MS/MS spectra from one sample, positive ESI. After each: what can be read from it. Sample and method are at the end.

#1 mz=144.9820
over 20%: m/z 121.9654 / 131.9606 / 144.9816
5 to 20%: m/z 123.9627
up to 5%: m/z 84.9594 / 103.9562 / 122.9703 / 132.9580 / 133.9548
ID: Likely inorganic or metal-containing ion. Observed at 391 s.

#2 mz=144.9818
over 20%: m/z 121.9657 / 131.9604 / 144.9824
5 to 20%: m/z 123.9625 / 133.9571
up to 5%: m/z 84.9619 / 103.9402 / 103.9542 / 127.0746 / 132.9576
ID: Likely inorganic or metal-containing ion. Observed at 243 s.

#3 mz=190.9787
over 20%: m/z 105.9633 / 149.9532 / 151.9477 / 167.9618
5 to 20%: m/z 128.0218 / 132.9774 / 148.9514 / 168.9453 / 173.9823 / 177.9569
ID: Likely inorganic or metal-containing ion. This scan alone may not settle the call. Observed at 329 s.

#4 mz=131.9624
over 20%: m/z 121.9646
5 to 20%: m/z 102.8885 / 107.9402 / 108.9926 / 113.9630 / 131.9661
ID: Likely inorganic or metal-containing ion. Observed at 308 s.

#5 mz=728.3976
over 20%: m/z 587.3153 / 615.3173 [C35H43N4O6+] / 728.3950 [C36H54N7O9+ (precursor)]
5 to 20%: m/z 339.1676 / 377.1819 / 378.1821 / 474.2320 / 490.2744 / 502.2295 [C24H32N5O7+] / 700.3812
ID: Tentative composition C36H54N7O9+. This scan alone may not settle the call. Observed at 235 s.
Structure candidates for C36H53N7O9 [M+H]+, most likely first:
  CC(C)CC1NC(=O)C(Cc2ccc(O)cc2)NC(=O)CNC(=O)C(CO)NC(=O)C2CCCN2C(=O)C2CCCN2C(=O)C(CC(C)C)NC1=O, p=0.17
  Citrusin III, CC(C)CC1NC(=O)C2CCCN2C(=O)C(CO)NC(=O)CNC(=O)C(Cc2ccc(O)cc2)NC(=O)C2CCCN2C(=O)C(CC(C)C)NC1=O, p=0.07
  none of these, p=0.76

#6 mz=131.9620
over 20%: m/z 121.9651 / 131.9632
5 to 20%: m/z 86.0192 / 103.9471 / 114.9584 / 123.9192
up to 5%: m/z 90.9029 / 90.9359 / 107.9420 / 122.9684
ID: Likely inorganic or metal-containing ion. This scan alone may not settle the call. Observed at 484 s.

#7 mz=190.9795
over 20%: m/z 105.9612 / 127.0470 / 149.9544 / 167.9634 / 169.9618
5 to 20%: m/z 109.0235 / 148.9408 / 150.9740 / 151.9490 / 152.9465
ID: Likely inorganic or metal-containing ion. This scan alone may not settle the call. Observed at 252 s.

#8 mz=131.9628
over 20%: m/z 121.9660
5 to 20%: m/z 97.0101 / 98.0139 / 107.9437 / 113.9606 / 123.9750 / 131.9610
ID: Likely iron adduct ion: FeC4H5Na+. This scan alone may not settle the call. Observed at 419 s.

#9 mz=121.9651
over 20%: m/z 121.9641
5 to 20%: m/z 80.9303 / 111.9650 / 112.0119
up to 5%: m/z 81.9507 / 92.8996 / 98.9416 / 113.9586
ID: Likely inorganic or metal-containing ion. This scan alone may not settle the call. Observed at 419 s.

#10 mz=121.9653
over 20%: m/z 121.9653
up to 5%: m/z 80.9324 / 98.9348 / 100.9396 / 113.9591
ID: Likely inorganic or metal-containing ion. This scan alone may not settle the call. Observed at 452 s.

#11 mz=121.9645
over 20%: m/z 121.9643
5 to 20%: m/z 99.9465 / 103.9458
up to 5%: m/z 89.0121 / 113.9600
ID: Likely inorganic or metal-containing ion. This scan alone may not settle the call. Observed at 387 s.

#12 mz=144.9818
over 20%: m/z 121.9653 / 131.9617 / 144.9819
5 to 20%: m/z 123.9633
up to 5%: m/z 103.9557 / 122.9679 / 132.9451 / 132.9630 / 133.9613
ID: Likely inorganic or metal-containing ion. Observed at 414 s.

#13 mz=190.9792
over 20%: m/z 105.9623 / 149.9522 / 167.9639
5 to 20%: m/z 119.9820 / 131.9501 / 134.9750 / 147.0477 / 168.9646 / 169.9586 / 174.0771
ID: Likely inorganic or metal-containing ion. Observed at 277 s.

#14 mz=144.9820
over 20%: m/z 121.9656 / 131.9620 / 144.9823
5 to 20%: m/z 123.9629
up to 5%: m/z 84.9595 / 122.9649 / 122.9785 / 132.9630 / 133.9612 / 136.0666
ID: Likely inorganic or metal-containing ion. Observed at 311 s.

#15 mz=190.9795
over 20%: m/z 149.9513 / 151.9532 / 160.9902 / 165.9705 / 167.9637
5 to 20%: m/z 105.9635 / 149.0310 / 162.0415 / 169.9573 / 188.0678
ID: Likely inorganic or metal-containing ion. This scan alone may not settle the call. Observed at 350 s.

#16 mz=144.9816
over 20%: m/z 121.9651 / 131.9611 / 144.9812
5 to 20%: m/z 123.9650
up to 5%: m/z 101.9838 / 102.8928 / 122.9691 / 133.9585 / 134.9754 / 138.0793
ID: Likely inorganic or metal-containing ion. Observed at 336 s.

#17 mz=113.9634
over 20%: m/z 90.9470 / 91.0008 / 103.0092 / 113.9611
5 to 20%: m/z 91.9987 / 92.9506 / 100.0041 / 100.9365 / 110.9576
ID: Likely inorganic or metal-containing ion. This scan alone may not settle the call. Observed at 449 s.

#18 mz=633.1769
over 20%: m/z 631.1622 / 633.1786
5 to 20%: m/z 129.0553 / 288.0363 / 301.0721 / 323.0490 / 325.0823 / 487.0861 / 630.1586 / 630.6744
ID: Tentative composition C28H34NaO15+. Observed at 167 s.

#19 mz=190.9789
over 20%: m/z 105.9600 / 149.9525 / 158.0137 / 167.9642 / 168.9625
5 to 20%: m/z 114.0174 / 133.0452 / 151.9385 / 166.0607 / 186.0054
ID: Likely inorganic or metal-containing ion. This scan alone may not settle the call. Observed at 196 s.

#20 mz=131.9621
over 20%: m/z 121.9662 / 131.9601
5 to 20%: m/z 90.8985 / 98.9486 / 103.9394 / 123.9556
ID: Likely inorganic or metal-containing ion. This scan alone may not settle the call. Observed at 453 s.

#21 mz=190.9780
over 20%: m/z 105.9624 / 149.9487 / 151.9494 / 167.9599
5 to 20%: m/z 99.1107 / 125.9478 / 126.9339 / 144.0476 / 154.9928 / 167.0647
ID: Likely inorganic or metal-containing ion. Observed at 446 s.

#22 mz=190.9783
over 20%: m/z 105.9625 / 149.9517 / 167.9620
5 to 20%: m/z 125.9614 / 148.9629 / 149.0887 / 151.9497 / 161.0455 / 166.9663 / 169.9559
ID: Likely inorganic or metal-containing ion. Observed at 406 s.

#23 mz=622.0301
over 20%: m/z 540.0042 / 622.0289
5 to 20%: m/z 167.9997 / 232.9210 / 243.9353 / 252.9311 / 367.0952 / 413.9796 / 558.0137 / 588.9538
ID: Mass differences fit CH2O2 + H2O to 558.0137. No formula scored well. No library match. Observed at 150 s.

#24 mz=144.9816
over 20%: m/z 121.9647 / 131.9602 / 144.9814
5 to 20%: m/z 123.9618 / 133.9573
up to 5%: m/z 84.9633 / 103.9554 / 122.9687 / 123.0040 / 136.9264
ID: Likely inorganic or metal-containing ion. Observed at 362 s.

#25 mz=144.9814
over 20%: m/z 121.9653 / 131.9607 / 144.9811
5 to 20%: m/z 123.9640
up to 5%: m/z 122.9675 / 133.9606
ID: Likely inorganic or metal-containing ion. Observed at 470 s.

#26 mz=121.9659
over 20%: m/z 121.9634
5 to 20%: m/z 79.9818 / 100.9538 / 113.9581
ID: Likely inorganic or metal-containing ion. This scan alone may not settle the call. Observed at 197 s.

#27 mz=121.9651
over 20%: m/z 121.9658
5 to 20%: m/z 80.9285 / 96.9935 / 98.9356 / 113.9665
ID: Likely inorganic or metal-containing ion. Observed at 326 s.

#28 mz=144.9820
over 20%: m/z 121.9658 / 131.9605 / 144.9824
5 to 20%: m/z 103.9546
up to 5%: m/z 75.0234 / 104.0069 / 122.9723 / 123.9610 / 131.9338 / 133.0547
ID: Tentative composition C5H2N2NaS+. This scan alone may not settle the call. Much of the strong signal is not assigned to this ion. Observed at 214 s.

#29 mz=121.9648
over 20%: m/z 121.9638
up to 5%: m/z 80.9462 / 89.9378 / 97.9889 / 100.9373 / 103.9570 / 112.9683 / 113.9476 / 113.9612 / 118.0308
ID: Likely iron adduct ion: FeC2H5NNa+. This scan alone may not settle the call. Observed at 485 s.

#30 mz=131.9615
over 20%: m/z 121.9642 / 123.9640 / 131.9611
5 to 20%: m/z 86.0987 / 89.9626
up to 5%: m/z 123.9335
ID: Likely inorganic or metal-containing ion. This scan alone may not settle the call. Observed at 393 s.

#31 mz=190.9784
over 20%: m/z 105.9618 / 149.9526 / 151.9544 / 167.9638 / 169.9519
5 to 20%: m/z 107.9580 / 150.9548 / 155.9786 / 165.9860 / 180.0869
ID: Likely inorganic or metal-containing ion. This scan alone may not settle the call. Observed at 489 s.

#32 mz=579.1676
over 20%: m/z 271.0608 [C15H11O5+] / 433.1136 [C21H21O10+] / 579.1757 [C27H31O14+ (precursor)]
5 to 20%: m/z 272.0680 / 434.1158
up to 5%: m/z 193.0504 / 271.1469 / 273.0714 / 441.0974 / 577.3306
ID: [M+H]+ of C27H30O14; a weak lead is Isorhoifolin, CC1OC(OCC2OC(Oc3cc(O)c4c(=O)cc(-c5ccc(O)cc5)oc4c3)C(O)C(O)C2O)C(O)C(O)C1O or something close to it. Observed at 159 s.
Structure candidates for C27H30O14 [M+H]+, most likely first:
  Isorhoifolin, CC1OC(OCC2OC(Oc3cc(O)c4c(=O)cc(-c5ccc(O)cc5)oc4c3)C(O)C(O)C2O)C(O)C(O)C1O, p=0.66
  none of these, p=0.34

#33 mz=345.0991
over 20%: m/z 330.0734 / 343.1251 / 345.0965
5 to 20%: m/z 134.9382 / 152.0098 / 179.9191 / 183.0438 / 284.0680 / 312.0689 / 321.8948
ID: Ion formula C18H17O7+; adduct and structure open. This scan alone may not settle the call. Observed at 295 s.

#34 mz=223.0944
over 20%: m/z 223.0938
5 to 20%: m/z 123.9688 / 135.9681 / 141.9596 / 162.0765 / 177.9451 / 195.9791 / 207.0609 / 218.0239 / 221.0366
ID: Tentative composition C10H16NaO4+. This ion alone may not settle the call. Observed at 274 s.

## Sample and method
Sample origin: Citrus sinensis
Instrument: maXis 4G
Study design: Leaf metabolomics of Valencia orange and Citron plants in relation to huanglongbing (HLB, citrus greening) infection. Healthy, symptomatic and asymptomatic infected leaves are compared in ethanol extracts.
Strain: Valencia orange
Material: leaf
Extract: ethanol
Project: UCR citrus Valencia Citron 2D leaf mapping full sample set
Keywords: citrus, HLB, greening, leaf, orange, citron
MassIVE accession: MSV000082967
